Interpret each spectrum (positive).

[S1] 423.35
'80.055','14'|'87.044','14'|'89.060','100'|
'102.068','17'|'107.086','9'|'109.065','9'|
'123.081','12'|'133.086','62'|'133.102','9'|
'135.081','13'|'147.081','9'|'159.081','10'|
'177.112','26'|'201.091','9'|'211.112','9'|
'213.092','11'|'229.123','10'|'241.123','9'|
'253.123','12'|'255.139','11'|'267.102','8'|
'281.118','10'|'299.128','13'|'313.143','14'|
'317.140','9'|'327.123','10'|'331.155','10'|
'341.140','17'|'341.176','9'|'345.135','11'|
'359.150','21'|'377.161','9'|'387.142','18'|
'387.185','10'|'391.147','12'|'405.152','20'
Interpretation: Low-mass fragments fit 135.081 C9H11O+, 133.102 C10H13+, 133.086 C6H13O3+, 123.081 C8H11O+, 109.065 C7H9O+, 107.086 C8H11+, 89.060 C4H9O2+, 87.044 C4H7O2+. Commonly read as 133.086 (polyethylene glycol unit), 89.060 (polyethylene glycol unit), though other structures fit. Observed at 315 s.

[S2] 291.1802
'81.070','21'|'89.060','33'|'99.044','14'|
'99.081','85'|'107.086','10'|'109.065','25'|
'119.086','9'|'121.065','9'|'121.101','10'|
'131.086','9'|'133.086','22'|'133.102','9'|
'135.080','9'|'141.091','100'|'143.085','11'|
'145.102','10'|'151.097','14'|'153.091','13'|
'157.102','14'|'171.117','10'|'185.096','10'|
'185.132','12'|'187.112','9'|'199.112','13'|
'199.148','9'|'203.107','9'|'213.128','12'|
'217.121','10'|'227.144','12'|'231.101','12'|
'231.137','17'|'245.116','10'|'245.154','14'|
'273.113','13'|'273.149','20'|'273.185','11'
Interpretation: Low-mass fragments fit 171.117 C13H15+, 151.097 C6H15O4+, 141.091 C8H13O2+, 133.086 C6H13O3+, 99.081 C6H11O+, 99.044 C5H7O2+, 89.060 C4H9O2+, 81.070 C6H9+. Commonly read as 133.086 (polyethylene glycol unit), 89.060 (polyethylene glycol unit), though other structures fit. Observed at 366 s.

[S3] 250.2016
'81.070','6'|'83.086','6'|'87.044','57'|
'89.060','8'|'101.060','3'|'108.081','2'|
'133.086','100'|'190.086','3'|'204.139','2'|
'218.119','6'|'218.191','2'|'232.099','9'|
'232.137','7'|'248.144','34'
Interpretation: Low-mass fragments fit 133.086 C6H13O3+, 89.060 C4H9O2+. Commonly read as 133.086 (polyethylene glycol unit), though other structures fit. Observed at 420 s.

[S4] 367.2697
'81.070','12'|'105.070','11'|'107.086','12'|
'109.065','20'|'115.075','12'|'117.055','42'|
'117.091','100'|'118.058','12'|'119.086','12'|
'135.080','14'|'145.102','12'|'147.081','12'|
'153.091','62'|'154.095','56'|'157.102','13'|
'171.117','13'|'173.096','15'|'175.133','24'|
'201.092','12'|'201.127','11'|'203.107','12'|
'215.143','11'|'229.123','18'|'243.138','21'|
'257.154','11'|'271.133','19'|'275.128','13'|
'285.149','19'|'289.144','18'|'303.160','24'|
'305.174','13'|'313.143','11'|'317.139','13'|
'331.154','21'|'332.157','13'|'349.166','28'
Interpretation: Low-mass fragments fit 145.102 C11H13+, 135.080 C9H11O+, 119.086 C9H11+, 117.091 C6H13O2+, 117.055 C5H9O3+, 115.075 C6H11O2+, 109.065 C7H9O+, 107.086 C8H11+, 105.070 C8H9+, 81.070 C6H9+. Observed at 379 s.

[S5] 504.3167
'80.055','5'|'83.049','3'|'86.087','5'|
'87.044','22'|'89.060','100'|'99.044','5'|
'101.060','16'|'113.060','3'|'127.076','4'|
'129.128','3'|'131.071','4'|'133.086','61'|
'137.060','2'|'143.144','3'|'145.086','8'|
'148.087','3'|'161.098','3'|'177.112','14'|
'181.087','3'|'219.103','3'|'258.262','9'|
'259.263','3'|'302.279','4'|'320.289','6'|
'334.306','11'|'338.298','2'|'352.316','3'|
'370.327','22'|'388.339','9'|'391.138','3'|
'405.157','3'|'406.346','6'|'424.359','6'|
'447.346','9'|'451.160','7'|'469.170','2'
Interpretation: Low-mass fragments fit 145.086 C7H13O3+, 133.086 C6H13O3+, 101.060 C5H9O2+, 99.044 C5H7O2+, 89.060 C4H9O2+, 87.044 C4H7O2+. Commonly read as 133.086 (polyethylene glycol unit), 89.060 (polyethylene glycol unit), though other structures fit. Observed at 315 s.

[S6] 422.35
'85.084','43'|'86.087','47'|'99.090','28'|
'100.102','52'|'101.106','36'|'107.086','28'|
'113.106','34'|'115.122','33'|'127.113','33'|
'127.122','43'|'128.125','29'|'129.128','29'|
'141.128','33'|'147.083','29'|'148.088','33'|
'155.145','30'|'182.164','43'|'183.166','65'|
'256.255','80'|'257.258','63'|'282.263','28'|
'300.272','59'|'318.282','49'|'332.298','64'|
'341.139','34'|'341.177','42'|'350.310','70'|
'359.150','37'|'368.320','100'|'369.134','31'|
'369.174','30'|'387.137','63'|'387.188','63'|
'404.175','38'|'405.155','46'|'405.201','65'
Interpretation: Low-mass fragments fit 148.088 C8H10N3+, 107.086 C8H11+. Observed at 367 s.

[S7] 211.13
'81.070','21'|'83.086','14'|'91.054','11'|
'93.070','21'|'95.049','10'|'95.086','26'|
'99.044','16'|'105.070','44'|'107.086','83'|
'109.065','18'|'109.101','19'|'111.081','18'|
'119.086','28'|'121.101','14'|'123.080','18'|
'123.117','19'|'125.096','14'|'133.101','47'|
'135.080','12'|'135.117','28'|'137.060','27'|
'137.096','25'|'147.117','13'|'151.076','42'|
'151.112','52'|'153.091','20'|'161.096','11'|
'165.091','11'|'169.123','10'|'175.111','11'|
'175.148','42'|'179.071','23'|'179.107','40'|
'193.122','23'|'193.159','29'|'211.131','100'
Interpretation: Low-mass fragments fit 169.123 C10H17O2+, 153.091 C9H13O2+, 151.076 C9H11O2+, 137.096 C9H13O+, 135.080 C9H11O+, 83.086 C6H11+. Observed at 442 s.

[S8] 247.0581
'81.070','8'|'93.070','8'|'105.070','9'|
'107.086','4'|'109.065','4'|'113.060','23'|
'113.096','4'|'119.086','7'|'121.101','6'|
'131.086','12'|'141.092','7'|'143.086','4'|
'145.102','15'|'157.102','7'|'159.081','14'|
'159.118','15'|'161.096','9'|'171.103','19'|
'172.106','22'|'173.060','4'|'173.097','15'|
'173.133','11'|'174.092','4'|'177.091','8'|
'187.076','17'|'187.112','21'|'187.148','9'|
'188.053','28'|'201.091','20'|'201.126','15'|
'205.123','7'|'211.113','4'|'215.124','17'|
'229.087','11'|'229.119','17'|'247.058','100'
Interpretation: Low-mass fragments fit 119.086 C9H11+, 113.060 C6H9O2+, 109.065 C7H9O+, 107.086 C8H11+, 105.070 C8H9+, 93.070 C7H9+, 81.070 C6H9+. Observed at 360 s.

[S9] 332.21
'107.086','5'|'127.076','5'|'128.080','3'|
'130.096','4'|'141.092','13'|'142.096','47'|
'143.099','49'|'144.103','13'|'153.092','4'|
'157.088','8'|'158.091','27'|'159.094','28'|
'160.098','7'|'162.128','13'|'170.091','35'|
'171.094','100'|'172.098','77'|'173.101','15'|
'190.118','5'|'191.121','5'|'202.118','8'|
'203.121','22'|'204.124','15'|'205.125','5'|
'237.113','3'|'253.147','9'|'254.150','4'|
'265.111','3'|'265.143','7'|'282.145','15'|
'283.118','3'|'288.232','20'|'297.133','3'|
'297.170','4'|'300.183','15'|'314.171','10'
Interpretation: Low-mass fragments fit 162.128 C11H16N+, 107.086 C8H11+. Observed at 352 s.

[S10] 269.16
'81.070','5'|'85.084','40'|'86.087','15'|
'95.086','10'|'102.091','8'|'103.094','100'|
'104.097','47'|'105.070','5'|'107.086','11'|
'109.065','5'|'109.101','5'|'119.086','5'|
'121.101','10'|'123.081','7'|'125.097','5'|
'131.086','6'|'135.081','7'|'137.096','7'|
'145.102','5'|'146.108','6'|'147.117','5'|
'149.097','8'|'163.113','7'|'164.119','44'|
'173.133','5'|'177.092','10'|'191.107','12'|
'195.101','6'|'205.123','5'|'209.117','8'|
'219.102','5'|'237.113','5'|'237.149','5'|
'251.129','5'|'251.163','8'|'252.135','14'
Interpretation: Low-mass fragments fit 164.119 C9H14N3+. Observed at 446 s.

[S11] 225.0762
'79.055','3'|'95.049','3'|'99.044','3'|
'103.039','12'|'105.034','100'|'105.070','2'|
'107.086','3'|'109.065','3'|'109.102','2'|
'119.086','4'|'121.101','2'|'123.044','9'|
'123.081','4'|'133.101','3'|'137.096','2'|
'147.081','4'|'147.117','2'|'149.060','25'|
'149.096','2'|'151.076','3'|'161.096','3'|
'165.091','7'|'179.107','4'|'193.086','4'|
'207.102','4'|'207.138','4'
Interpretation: Low-mass fragments fit 123.044 C7H7O2+, 103.039 C4H7O3+. Observed at 359 s.

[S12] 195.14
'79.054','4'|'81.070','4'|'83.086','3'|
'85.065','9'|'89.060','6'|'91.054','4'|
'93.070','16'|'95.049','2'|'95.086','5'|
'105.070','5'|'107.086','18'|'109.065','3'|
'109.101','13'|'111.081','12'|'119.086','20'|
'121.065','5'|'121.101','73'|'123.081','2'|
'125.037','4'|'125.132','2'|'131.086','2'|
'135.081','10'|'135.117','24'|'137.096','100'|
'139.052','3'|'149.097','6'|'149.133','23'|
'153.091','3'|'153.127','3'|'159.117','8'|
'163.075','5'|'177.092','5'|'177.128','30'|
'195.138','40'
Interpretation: Low-mass fragments fit 149.133 C11H17+, 149.097 C10H13O+, 137.096 C9H13O+, 135.117 C10H15+, 135.081 C9H11O+, 121.101 C9H13+, 121.065 C8H9O+, 119.086 C9H11+, 111.081 C7H11O+, 109.101 C8H13+, 107.086 C8H11+, 93.070 C7H9+, 89.060 C4H9O2+, 85.065 C5H9O+. Observed at 408 s.

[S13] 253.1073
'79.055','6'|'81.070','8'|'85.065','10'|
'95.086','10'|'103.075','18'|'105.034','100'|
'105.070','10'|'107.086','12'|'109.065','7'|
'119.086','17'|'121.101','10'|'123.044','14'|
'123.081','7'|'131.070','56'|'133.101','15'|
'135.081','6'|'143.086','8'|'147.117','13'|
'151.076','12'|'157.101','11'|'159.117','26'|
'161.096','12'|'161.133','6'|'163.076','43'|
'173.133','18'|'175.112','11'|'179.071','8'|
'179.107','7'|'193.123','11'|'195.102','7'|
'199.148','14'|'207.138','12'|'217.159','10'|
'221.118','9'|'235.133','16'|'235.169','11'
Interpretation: Low-mass fragments fit 151.076 C9H11O2+, 147.117 C11H15+, 143.086 C11H11+, 135.081 C9H11O+, 133.101 C10H13+, 131.070 C6H11O3+, 123.081 C8H11O+, 123.044 C7H7O2+, 121.101 C9H13+, 119.086 C9H11+, 109.065 C7H9O+, 107.086 C8H11+, 105.070 C8H9+, 103.075 C5H11O2+, 95.086 C7H11+, 85.065 C5H9O+, 81.070 C6H9+, 79.055 C6H7+. Observed at 456 s.

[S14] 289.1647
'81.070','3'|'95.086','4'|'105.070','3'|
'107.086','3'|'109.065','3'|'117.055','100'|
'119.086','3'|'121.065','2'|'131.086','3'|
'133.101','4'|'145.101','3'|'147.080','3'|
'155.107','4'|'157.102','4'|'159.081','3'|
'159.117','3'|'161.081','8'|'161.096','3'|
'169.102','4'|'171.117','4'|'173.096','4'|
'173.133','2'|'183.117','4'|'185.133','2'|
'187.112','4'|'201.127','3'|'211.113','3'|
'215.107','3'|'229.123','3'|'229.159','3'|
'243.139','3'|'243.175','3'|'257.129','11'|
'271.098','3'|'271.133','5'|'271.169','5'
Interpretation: Low-mass fragments fit 161.081 C7H13O4+, 117.055 C5H9O3+. Observed at 403 s.

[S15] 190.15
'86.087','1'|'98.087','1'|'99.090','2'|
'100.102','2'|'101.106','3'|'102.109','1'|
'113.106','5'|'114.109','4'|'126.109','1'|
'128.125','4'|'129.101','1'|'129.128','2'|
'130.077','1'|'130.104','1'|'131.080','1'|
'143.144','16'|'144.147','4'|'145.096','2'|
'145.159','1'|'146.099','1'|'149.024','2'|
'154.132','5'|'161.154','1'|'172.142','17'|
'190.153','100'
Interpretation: Not annotated. Observed at 470 s.

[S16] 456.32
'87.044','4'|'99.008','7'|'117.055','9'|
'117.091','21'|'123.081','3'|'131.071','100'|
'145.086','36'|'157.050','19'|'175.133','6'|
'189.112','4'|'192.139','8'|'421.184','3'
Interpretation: Low-mass fragments fit 157.050 C7H9O4+, 145.086 C7H13O3+, 131.071 C6H11O3+, 117.091 C6H13O2+, 117.055 C5H9O3+, 99.008 C4H3O3+. Observed at 467 s.

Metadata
Source given for the study: environmental samples
Acquired on: Q Exactive
Study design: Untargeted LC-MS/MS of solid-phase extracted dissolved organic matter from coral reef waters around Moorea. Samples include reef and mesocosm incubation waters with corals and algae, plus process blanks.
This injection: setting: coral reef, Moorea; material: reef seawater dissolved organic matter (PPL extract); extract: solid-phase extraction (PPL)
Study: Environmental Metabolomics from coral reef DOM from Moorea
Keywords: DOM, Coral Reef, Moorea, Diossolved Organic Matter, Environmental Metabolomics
